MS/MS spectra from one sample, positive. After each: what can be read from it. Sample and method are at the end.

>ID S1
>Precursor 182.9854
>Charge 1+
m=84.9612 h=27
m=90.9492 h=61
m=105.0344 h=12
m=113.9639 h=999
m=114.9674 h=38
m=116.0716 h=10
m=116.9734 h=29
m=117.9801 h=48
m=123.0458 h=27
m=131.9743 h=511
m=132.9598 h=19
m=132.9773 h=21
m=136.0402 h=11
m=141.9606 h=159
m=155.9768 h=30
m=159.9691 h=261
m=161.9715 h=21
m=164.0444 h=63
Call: Reads as inorganic or metal-containing ion. RT 62 s.

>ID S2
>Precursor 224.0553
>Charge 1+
m=123.0441 h=123 C7H7O2+
m=125.0615 h=95
m=137.0472 h=418 C7H7NO2+•
m=155.9747 h=287
m=158.0813 h=284
m=165.0441 h=104
m=166.0134 h=136 C7H4NO4+
m=177.9564 h=144
m=178.0496 h=144 C9H8NO3+
m=179.0578 h=363 C9H9NO3+•
m=180.0319 h=112
m=180.0650 h=299 C9H10NO3+
m=181.0366 h=153 C8H7NO4+•
m=196.0603 h=864 C9H10NO4+
m=197.0666 h=103
m=200.9721 h=171
m=208.0602 h=423
m=224.0552 h=999 C10H10NO5+ precursor
Call: Tentative composition C10H10NO5+. RT 62 s.

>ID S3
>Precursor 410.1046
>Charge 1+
m=163.0403 h=70 C9H7O3+
m=170.8518 h=48
m=203.0545 h=107 C8H11O6+
m=231.0144 h=191 C8H7O8+
m=231.1017 h=62 C14H15O3+
m=248.0567 h=307 C12H10NO5+
m=281.0080 h=68
m=410.1061 h=999 C16H21NNaO10+ precursor
Call: Likely formula C16H21NO10 ([M+Na]+, ion C16H21NNaO10+). A better scan would help confirm this. RT 63 s.
Chance of each structure for C16H21NO10 [M+Na]+: COc1ccc2c(c1OC)OC(OC1OC(CO)C(O)C(O)C1O)C(=O)N2, p=17%; not listed, p=83%

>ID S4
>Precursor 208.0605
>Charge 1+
m=107.0869 h=161
m=131.0871 h=280
m=137.0474 h=337 C7H7NO2+•
m=145.1029 h=159
m=147.0457 h=153
m=149.0597 h=397 C9H9O2+
m=149.0983 h=232
m=163.0280 h=190
m=163.0412 h=419
m=163.1142 h=144
m=165.0420 h=251 C8H7NO3+•
m=169.0370 h=223 C7H7NO4+•
m=178.0522 h=378
m=180.0654 h=999 C9H10NO3+
m=184.9719 h=193
m=187.0478 h=132
m=193.0370 h=407 C9H7NO4+•
m=208.0607 h=649 C10H10NO4+ precursor
Call: Tentative composition C10H10NO4+. RT 65 s.

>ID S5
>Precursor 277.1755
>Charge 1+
m=86.0611 h=14
m=87.0446 h=539 C4H7O2+
m=88.0485 h=19
m=93.9950 h=12
m=95.0863 h=13
m=143.0029 h=18
m=145.0298 h=18
m=149.0251 h=81
m=158.0829 h=54
m=163.0390 h=225
m=172.0967 h=999 C8H14NO3+
m=173.0867 h=18
m=173.1004 h=118
m=198.0998 h=12
m=203.0265 h=13
m=232.1200 h=19
m=267.0413 h=19
Call: Tentative composition C12H25N2O5+. RT 65 s.

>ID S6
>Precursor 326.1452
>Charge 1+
m=81.0350 h=59
m=85.0289 h=806 C4H5O2+
m=87.0042 h=57
m=87.0092 h=245
m=89.0606 h=134 C4H9O2+
m=97.0289 h=294 C5H5O2+
m=99.0453 h=65
m=105.0185 h=999 C3H5O4+
m=109.0297 h=270
m=123.0454 h=97
m=127.0407 h=843
m=133.0872 h=62
m=145.0516 h=300
m=148.0406 h=69
m=159.0304 h=149
m=163.0412 h=210
m=231.0527 h=204
m=283.1767 h=67
Call: Tentative composition C12H24NO9+. A better scan would help confirm this. RT 68 s.

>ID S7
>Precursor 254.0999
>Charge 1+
m=86.0614 h=22
m=87.0446 h=594 C4H7O2+
m=89.0610 h=26
m=101.0601 h=112 C5H9O2+
m=145.0349 h=114
m=163.0404 h=61
m=169.0346 h=412
m=172.0968 h=999 C8H14NO3+
m=173.1008 h=102
m=186.1125 h=135 C9H16NO3+
m=187.0479 h=250
m=192.0523 h=67
m=194.0815 h=34
m=205.0047 h=27
m=208.0630 h=22
m=213.9261 h=86
m=251.0653 h=78
m=254.0997 h=179 C10H17NNaO5+ precursor
Call: Likely formula C10H17NO5 ([M+Na]+, ion C10H17NNaO5+). RT 71 s.
Chance of each structure for C10H17NO5 [M+Na]+: 2-[acetyl(2-acetyloxyethyl)amino]ethyl acetate, CC(=O)OCCN(CCOC(C)=O)C(C)=O, p=45%; not listed, p=55%

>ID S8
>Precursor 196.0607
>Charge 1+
m=95.0506 h=63
m=122.0619 h=69
m=123.0459 h=69
m=125.0617 h=83
m=130.0864 h=167
m=137.0489 h=170
m=140.0706 h=144 C7H10NO2+
m=145.0302 h=102
m=150.0550 h=695 C8H8NO2+
m=153.0546 h=229 C8H9O3+
m=163.0390 h=117
m=172.9551 h=95
m=177.0572 h=140
m=178.0498 h=999 C9H8NO3+
m=179.0348 h=193 C9H7O4+
m=179.0556 h=147
m=181.0394 h=93
m=196.0604 h=828 C9H10NO4+ precursor
Call: Likely formula C9H9NO4 ([M+H]+, ion C9H10NO4+). A better scan would help confirm this. RT 71 s.

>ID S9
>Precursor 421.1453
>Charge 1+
m=137.0488 h=71
m=153.0446 h=19
m=153.0567 h=66
m=163.0411 h=92
m=166.0153 h=13
m=168.0678 h=17
m=179.0595 h=18
m=181.0392 h=118
m=182.0423 h=19
m=196.0605 h=669 C9H10NO4+
m=197.0666 h=70
m=224.0350 h=55
m=224.0552 h=999 C10H10NO5+
m=225.0591 h=150
m=242.0659 h=158 C10H12NO6+
m=243.0716 h=13
m=269.9859 h=12
m=319.2293 h=13
Call: Likely COc1ccc2c(c1OC)OC(OC1OC(CO)C(O)C(O)C1O)C(=O)N2O or a close isomer (C16H21NO11, [M+NH4]+). Likely class: Organooxygen compounds. RT 72 s.
Chance of each structure for C16H21NO11 [M+NH4]+: COc1ccc2c(c1OC)OC(OC1OC(CO)C(O)C(O)C1O)C(=O)N2O, p=72%; not listed, p=28%

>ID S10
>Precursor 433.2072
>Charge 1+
m=83.0506 h=75
m=111.0443 h=150 C6H7O2+
m=127.0766 h=22
m=129.0560 h=30
m=155.0702 h=999 C8H11O3+
m=156.0739 h=113
m=163.0412 h=28
m=167.8954 h=16
m=173.0833 h=204
m=217.1104 h=167
m=218.1124 h=16
m=219.1037 h=24
m=237.1139 h=34
m=272.1168 h=63
m=274.9927 h=15
m=305.9903 h=14
m=389.1863 h=100
m=433.2071 h=372 C20H33O10+ precursor
Call: [2M+H]+ of C10H16O5; best candidate, uncertain: Lactone G (AA-DEG), O=C1CCCCC(=O)OCCOCCO1. This ion alone may not settle the call. RT 72 s.

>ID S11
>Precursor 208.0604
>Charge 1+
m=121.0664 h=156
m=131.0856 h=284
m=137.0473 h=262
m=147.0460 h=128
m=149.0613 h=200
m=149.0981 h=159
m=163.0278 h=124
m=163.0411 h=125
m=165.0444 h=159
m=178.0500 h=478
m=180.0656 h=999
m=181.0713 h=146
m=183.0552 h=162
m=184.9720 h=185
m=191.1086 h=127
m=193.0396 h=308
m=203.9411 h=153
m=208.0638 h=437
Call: Tentative composition C10H10NO4+. Much of the strong signal is not assigned to this ion. RT 73 s.

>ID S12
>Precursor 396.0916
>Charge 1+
m=163.0412 h=83
m=185.0438 h=60
m=234.0401 h=180 C11H8NO5+
m=328.8858 h=49
m=343.7428 h=54
m=396.0903 h=999 C15H19NNaO10+ precursor
Call: Tentatively DIMBOA + O-Hex, COc1ccc2c(c1)OC(OC1OC(CO)C(O)C(O)C1O)C(=O)N2O or a related isomer (C15H19NO10, [M+Na]+). A better scan would help confirm this. RT 74 s.
Chance of each structure for C15H19NO10 [M+Na]+: DIMBOA + O-Hex, COc1ccc2c(c1)OC(OC1OC(CO)C(O)C(O)C1O)C(=O)N2O, p=63%; COc1ccc2c(c1)OC(O)C(=O)N2OC1OC(CO)C(O)C(O)C1O, p=3%; not listed, p=34%

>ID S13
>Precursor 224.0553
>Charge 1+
m=123.0443 h=107 C7H7O2+
m=137.0472 h=364 C7H7NO2+•
m=153.0438 h=105
m=153.0566 h=117
m=155.9746 h=185
m=158.0812 h=138
m=166.0135 h=162 C7H4NO4+
m=177.9563 h=116
m=178.0525 h=102
m=179.0577 h=331 C9H9NO3+•
m=180.0296 h=157 C8H6NO4+
m=180.0650 h=167 C9H10NO3+
m=181.0368 h=149 C8H7NO4+•
m=196.0605 h=754 C9H10NO4+
m=197.0671 h=98
m=200.9726 h=136
m=208.0602 h=365
m=224.0553 h=999 C10H10NO5+ precursor
Call: Tentative composition C10H10NO5+. RT 74 s.

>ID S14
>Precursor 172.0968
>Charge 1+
m=83.0498 h=63 C5H7O+
m=86.0607 h=42 C4H8NO+
m=87.0446 h=999 C4H7O2+
m=88.0489 h=51
m=89.0716 h=98
m=100.1137 h=98
m=101.0601 h=75 C5H9O2+
m=107.9520 h=29
m=111.0445 h=139 C6H7O2+
m=125.9628 h=43
m=128.1438 h=66
m=129.0564 h=99
m=130.9666 h=54
m=148.9771 h=161
m=149.9426 h=30
m=150.0165 h=36
m=155.0704 h=154 C8H11O3+
m=172.0967 h=225 C8H14NO3+ precursor
Call: Tentative composition C8H14NO3+. A better scan would help confirm this. RT 74 s.

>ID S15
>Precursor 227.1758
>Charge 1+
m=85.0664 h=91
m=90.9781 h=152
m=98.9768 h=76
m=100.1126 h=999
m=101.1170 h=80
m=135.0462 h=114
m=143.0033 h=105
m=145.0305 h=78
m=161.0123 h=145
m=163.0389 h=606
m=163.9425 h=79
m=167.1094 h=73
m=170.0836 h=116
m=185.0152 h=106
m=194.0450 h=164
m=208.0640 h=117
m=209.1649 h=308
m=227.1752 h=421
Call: Tentative composition C12H23N2O2+. RT 75 s.

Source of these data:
Organism: Zea mays
Instrument: Q-Exactive
Study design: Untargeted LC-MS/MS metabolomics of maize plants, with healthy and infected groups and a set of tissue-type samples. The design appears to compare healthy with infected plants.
Method: Q-Exactive LC-MS/MS
Health: infected
Data set: 3D-Maize I
